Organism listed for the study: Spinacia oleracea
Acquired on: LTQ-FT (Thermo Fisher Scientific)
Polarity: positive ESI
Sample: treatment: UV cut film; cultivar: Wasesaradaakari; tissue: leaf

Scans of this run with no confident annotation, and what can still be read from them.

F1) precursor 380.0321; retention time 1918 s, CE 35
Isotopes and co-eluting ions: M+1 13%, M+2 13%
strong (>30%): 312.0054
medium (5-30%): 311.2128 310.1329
Reads as inorganic or metal-containing ion. A better scan would help confirm this.

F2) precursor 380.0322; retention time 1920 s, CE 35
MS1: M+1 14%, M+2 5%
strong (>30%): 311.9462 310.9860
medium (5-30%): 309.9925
Reads as inorganic or metal-containing ion. A better scan would help confirm this.

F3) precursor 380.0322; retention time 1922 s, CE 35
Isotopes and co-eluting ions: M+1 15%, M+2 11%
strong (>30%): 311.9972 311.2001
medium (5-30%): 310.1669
Reads as inorganic or metal-containing ion. A better scan would help confirm this.

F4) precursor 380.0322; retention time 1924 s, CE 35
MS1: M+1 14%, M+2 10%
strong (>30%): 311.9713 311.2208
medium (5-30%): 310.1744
Reads as inorganic or metal-containing ion. A better scan would help confirm this.

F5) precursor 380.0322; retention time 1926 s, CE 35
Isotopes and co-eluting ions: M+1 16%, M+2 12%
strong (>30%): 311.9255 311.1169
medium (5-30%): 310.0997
Reads as inorganic or metal-containing ion. A better scan would help confirm this.

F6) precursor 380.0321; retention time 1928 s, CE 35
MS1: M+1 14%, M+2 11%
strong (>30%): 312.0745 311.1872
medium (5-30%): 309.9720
Reads as inorganic or metal-containing ion. A better scan would help confirm this.

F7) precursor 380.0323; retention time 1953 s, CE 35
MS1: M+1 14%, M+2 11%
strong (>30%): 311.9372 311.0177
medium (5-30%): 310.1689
Reads as inorganic or metal-containing ion. A better scan would help confirm this.

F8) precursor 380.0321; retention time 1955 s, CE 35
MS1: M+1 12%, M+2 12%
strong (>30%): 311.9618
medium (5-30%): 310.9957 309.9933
Reads as inorganic or metal-containing ion. A better scan would help confirm this.

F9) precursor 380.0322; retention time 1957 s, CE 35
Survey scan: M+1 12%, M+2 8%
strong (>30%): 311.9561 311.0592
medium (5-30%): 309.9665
Reads as inorganic or metal-containing ion. A better scan would help confirm this.

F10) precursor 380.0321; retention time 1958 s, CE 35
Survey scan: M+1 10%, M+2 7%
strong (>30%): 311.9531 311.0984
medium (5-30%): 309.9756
Reads as inorganic or metal-containing ion. A better scan would help confirm this.

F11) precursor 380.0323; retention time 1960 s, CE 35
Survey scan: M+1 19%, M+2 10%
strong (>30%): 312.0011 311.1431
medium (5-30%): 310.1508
Reads as inorganic or metal-containing ion. A better scan would help confirm this.

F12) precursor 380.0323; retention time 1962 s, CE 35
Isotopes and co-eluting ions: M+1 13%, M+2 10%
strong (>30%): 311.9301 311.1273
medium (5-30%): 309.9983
Reads as inorganic or metal-containing ion. A better scan would help confirm this.

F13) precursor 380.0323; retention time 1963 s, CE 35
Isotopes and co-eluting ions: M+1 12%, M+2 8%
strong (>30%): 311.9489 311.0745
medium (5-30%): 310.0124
Reads as inorganic or metal-containing ion. A better scan would help confirm this.

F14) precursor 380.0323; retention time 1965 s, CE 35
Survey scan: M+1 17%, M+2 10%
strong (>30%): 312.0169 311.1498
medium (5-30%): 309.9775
Reads as inorganic or metal-containing ion. A better scan would help confirm this.

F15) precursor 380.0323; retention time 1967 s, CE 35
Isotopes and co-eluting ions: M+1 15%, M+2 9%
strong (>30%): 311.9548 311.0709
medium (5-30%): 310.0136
Reads as inorganic or metal-containing ion. A better scan would help confirm this.
